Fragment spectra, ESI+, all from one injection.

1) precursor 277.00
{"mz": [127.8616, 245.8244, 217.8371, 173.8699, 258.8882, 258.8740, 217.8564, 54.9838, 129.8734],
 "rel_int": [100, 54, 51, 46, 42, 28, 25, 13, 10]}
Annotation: Likely inorganic or metal-containing ion. A better scan would help confirm this. RT = 163 s

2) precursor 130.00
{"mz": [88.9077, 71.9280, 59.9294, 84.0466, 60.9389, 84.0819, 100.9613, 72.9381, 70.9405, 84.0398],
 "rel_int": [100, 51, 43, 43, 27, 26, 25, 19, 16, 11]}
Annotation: Likely inorganic or metal-containing ion. RT = 163 s

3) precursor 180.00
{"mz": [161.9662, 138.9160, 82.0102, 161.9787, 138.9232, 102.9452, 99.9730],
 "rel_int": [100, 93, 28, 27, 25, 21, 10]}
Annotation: Likely inorganic or metal-containing ion. RT = 164 s

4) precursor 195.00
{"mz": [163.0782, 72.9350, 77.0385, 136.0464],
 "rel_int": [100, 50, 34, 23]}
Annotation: Likely inorganic or metal-containing ion. A better scan would help confirm this. RT = 164 s

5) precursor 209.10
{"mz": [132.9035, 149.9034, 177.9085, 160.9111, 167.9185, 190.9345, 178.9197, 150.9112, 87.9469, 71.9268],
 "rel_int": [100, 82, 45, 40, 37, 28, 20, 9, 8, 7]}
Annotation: Likely inorganic or metal-containing ion. RT = 164 s

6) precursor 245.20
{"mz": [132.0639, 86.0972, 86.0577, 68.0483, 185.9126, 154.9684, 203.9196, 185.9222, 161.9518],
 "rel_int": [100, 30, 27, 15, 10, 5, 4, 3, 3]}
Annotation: Likely inorganic or metal-containing ion. A better scan would help confirm this. RT = 164 s

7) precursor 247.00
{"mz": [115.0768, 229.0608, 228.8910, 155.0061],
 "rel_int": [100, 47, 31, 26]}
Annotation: Likely inorganic or metal-containing ion. A better scan would help confirm this. RT = 164 s

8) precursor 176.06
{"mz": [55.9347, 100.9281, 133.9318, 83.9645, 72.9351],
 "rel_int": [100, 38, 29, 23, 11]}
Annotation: Likely inorganic or metal-containing ion. A better scan would help confirm this. RT = 164 s

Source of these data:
Sample origin: Mus musculus
MS platform: ABI Sciex 5600 TripleTOF
Treatment: untreated control
Genotype: wild type
Material: serum
This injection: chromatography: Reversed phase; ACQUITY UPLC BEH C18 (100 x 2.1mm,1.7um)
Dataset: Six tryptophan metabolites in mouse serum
